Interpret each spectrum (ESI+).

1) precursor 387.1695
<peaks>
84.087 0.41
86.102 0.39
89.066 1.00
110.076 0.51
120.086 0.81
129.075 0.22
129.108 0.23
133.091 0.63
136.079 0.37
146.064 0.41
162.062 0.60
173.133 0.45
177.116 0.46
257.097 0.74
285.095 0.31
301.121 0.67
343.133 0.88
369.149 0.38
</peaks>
Formula: undetermined. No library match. tR 3.2 min.

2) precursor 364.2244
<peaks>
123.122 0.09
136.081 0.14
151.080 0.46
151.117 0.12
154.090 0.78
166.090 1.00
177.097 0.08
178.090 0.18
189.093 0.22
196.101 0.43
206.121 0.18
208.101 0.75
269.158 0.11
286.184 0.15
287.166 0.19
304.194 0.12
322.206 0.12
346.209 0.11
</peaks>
Tentative composition C19H30N3O4+. This spectrum alone may not be enough to confirm it. Some main peaks are unassigned, so the spectrum may be mixed. tR 5.3 min.

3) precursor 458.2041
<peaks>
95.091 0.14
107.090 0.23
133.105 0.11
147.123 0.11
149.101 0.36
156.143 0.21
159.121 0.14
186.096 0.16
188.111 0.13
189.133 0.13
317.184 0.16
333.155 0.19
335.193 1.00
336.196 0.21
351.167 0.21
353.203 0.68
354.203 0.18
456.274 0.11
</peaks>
Neutral losses: C2H8NO4P to 317.184. Candidate ion formulas, none certain: C25H32NO5S+, score 0.08. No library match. tR 5.3 min.

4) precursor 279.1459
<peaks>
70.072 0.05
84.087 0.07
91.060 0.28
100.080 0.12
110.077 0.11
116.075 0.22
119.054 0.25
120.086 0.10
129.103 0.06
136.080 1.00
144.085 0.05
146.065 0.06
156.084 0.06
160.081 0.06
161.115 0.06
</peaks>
Tentative composition C12H23O7+. This spectrum alone may not be enough to confirm it. Some main peaks are unassigned, so the spectrum may be mixed. tR 2.4 min.

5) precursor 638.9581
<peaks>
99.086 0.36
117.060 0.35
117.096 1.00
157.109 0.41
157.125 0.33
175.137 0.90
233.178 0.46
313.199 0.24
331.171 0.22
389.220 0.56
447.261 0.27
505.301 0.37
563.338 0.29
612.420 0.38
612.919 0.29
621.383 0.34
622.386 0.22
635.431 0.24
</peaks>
By mass alone: 157.125 C9H17O2+. Formula: undetermined. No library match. tR 8.3 min.

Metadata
Sample origin: Mus musculus
MS platform: impact
Study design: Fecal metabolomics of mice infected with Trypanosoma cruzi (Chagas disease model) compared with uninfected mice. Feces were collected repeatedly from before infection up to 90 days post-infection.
This injection: treatment: Trypanosoma cruzi infection (CL+Luc); infection phase: post; extract: 50% methanol; latitude and longitude as deposited: 32.84 N, 117.26 W; health: Chagas disease (infected); material: feces; method: LC-MS C18 positive ESI, maXis Impact; time: day 64 post-infection
Keywords: Chagas, fecal, Trypanosoma cruzi
